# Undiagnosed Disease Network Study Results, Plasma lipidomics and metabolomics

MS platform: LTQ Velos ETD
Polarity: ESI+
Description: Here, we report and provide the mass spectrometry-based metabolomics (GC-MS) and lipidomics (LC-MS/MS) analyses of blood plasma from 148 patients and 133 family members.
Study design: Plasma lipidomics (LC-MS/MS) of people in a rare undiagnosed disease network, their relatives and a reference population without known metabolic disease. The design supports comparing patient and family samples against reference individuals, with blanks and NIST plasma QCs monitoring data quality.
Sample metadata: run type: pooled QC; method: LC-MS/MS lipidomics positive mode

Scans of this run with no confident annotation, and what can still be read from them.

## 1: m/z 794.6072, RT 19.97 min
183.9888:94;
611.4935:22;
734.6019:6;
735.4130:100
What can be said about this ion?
Tentative composition C46H85NO7P+. This scan alone may not settle the call.

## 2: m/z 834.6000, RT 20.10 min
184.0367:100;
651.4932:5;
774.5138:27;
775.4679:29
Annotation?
Likely formula C48H84NO8P ([M+H]+, ion C48H85NO8P+). This scan alone may not settle the call. Estimated probability 0.81.
Fragment ions: 651.4932 C35H72O8P+; 184.0367 C4H11NO5P+

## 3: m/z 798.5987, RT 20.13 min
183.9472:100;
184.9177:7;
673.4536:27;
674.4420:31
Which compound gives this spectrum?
Ion formula C45H85NO8P+; adduct and structure open. This scan alone may not settle the call. Some main peaks are unassigned, so the spectrum may be mixed.

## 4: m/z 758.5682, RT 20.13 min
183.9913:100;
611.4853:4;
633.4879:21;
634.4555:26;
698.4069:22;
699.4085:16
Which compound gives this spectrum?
Tentative composition C42H81NO8P+. Likely class: Glycerophospholipids. Estimated probability 0.82.
Fragment ions: 183.9913 C7H5O4P+•

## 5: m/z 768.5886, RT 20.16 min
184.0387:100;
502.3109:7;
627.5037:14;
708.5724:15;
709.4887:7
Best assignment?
Tentative composition C44H83NO7P+. This scan alone may not settle the call. Estimated probability 0.79.
Fragment ions: 184.0387 C11H6NO2+

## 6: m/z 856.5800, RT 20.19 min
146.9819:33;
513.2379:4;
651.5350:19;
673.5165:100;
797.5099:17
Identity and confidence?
Tentatively the lipid PC 40:6 (C48H84NO8P, [M+Na]+). Estimated probability 0.61.
Fragment ions: 797.5099 C45H75NaO8P+ loss of C3H9N; 651.5350 C43H71O4+; 513.2379 C27H39NaO6P+; 146.9819 C2H5NaO4P+

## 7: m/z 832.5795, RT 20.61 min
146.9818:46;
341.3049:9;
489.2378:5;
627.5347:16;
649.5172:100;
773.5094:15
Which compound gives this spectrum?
Tentatively the lipid PC 38:4 (C46H84NO8P, [M+Na]+). Estimated probability 0.50.
Fragment ions: 773.5094 C43H75NaO8P+ loss of C3H9N; 627.5347 C41H71O4+; 489.2378 C25H39NaO6P+; 341.3049 C21H41O3+; 146.9818 C2H5NaO4P+

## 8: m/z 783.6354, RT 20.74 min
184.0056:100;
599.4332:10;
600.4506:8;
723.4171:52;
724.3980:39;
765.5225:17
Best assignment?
Tentative composition C45H88N2O6P+. Some main peaks are unassigned, so the spectrum may be mixed.

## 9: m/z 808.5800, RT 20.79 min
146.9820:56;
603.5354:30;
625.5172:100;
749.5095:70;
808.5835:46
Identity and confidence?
Tentative composition C44H84NNaO8P+. Likely class: Glycerophospholipids. Estimated probability 0.64.
Fragment ions: 808.5835 C44H84NNaO8P+ precursor; 749.5095 C41H75NaO8P+ loss of C3H9N; 603.5354 C39H71O4+; 146.9820 C2H5NaO4P+

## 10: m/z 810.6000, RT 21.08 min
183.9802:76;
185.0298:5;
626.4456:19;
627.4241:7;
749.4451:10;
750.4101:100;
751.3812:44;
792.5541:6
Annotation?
Tentative composition C46H85NO8P+. Some main peaks are unassigned, so the spectrum may be mixed.

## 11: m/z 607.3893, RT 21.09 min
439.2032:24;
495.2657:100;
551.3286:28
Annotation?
Likely formula C38H55O4P ([M+H]+, ion C38H56O4P+). Likely class: Organic phosphoric acids and derivatives. Estimated probability 0.88.
Structure candidates for C38H55O4P [M+H]+, most likely first: CC(C)(C)c1ccc(OP(=O)(Oc2ccc(C(C)(C)C)cc2C(C)(C)C)Oc2ccc(C(C)(C)C)cc2C(C)(C)C)cc1 (in silico): 0.16; (2-tert-butylphenyl) bis(2,4-ditert-butylphenyl) phosphate, CC(C)(C)c1ccc(OP(=O)(Oc2ccccc2C(C)(C)C)Oc2ccc(C(C)(C)C)cc2C(C)(C)C)c(C(C)(C)C)c1: 0.04; something else: 0.80
Fragment ions: 551.3286 C34H48O4P+ loss of C4H8; 495.2657 C30H40O4P+; 439.2032 C26H32O4P+

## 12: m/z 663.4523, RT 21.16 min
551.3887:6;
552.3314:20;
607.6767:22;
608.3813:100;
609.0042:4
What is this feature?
Ion formula C42H64O4P+; adduct and structure open. This scan alone may not settle the call. Some main peaks are unassigned, so the spectrum may be mixed.

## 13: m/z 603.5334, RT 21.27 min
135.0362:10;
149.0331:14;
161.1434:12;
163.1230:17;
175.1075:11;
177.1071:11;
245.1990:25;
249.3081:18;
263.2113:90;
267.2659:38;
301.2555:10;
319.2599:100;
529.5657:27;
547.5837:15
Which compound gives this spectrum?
Tentative composition C39H71O4+. Some main peaks are unassigned, so the spectrum may be mixed.

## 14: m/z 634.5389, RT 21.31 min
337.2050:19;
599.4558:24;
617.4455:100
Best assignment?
Tentative composition C39H72NO5+. This scan alone may not settle the call. Some main peaks are unassigned, so the spectrum may be mixed.

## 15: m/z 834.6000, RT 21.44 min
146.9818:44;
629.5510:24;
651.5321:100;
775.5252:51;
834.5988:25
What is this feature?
Tentative composition C46H86NNaO8P+. Estimated probability 0.59.
Fragment ions: 834.5988 C46H86NNaO8P+ precursor; 775.5252 C43H77NaO8P+ loss of C3H9N; 629.5510 C41H73O4+; 146.9818 C2H5NaO4P+

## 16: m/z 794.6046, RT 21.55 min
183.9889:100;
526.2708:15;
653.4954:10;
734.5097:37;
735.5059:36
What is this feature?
Tentative composition C46H85NO7P+. This scan alone may not settle the call.

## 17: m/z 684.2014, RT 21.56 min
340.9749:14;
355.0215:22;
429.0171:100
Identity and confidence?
Likely siloxane background ion. This scan alone may not settle the call. Estimated probability 0.93.

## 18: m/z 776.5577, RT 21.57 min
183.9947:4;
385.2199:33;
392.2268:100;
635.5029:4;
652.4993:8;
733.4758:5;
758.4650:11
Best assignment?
Ion formula C45H79NO7P+; adduct and structure open. Likely class: Glycerophospholipids. This scan alone may not settle the call. Estimated probability 0.98.

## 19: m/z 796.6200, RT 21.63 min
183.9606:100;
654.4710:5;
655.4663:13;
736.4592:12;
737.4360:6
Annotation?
Tentative composition C46H87NO7P+. This scan alone may not settle the call. Some main peaks are unassigned, so the spectrum may be mixed.

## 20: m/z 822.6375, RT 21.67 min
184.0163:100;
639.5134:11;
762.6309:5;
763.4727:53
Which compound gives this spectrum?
Tentatively the lipid PC O-40:5 (C48H88NO7P, [M+H]+). This scan alone may not settle the call. Estimated probability 0.52.
Fragment ions: 639.5134 C38H72O5P+; 184.0163 C7H7NO3P+

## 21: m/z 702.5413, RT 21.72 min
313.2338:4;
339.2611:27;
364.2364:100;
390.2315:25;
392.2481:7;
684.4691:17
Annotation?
Tentative composition C39H77NO7P+. Likely class: Glycerophospholipids. This scan alone may not settle the call. Estimated probability 0.69.

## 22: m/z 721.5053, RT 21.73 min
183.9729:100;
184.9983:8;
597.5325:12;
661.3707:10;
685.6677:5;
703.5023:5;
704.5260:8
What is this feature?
Tentative composition C38H73O12+. This scan alone may not settle the call. Some main peaks are unassigned, so the spectrum may be mixed.

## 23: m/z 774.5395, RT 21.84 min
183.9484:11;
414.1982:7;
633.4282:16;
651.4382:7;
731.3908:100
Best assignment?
Tentative composition C43H78NNaO7P+. This scan alone may not settle the call. Some main peaks are unassigned, so the spectrum may be mixed.

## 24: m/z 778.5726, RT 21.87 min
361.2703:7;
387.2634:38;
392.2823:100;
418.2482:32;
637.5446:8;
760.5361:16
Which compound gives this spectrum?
Tentative composition C45H81NO7P+. Estimated probability 0.59.

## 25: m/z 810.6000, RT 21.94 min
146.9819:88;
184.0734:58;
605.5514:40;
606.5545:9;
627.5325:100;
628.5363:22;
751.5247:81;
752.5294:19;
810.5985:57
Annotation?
Ion formula C44H86NNaO8P+; adduct and structure open. This scan alone may not settle the call. Estimated probability 0.92.
Fragment ions: 810.5985 C44H86NNaO8P+ precursor; 751.5247 C41H77NaO8P+ loss of C3H9N; 605.5514 C39H73O4+; 146.9819 C2H5NaO4P+

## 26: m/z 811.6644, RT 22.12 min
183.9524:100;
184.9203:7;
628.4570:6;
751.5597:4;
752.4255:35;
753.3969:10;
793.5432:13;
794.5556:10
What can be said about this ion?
Tentative composition C47H92N2O6P+. This scan alone may not settle the call. Some main peaks are unassigned, so the spectrum may be mixed.

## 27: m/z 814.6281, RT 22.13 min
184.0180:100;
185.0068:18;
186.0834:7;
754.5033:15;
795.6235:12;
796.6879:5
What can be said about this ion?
Tentative composition C46H89NO8P+. This scan alone may not settle the call. Some main peaks are unassigned, so the spectrum may be mixed.

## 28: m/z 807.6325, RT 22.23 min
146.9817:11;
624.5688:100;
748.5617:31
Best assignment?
Tentatively the lipid SM 40:2;O2 (C45H89N2O6P, [M+Na]+). Estimated probability 0.51.
Fragment ions: 748.5617 C42H80NNaO6P+ loss of C3H9N; 146.9817 C2H5NaO4P+

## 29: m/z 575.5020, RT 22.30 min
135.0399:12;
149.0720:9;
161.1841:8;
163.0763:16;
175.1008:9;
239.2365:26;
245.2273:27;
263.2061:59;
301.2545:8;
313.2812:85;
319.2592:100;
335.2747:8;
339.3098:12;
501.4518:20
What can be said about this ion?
Tentative composition C37H67O4+. Some main peaks are unassigned, so the spectrum may be mixed.
